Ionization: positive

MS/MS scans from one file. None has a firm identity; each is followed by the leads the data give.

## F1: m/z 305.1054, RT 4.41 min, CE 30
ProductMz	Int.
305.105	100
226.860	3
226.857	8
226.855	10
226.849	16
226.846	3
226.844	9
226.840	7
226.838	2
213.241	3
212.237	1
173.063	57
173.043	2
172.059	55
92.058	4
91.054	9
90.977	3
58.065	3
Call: Ion formula probably C11H15N5NaO4+. What was isolated is the M+1 isotope of that ion.

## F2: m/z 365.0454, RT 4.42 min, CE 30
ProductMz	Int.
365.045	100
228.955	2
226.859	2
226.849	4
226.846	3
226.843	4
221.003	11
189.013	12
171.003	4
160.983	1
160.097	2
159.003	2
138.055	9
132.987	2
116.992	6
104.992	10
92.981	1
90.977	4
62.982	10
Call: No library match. No formula scored well. Mass differences fit C6H8O6 to 189.013. Low-mass fragments fit 160.097 C7H14NO3+, 138.055 C7H8NO2+.

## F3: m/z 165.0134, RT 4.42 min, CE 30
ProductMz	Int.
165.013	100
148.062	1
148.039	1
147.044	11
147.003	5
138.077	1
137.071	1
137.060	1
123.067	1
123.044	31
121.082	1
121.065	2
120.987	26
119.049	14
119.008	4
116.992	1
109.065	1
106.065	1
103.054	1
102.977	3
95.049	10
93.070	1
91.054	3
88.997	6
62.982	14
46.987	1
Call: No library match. No formula scored well. Mass differences fit H2O to 147.003, CH2O2 to 119.008.
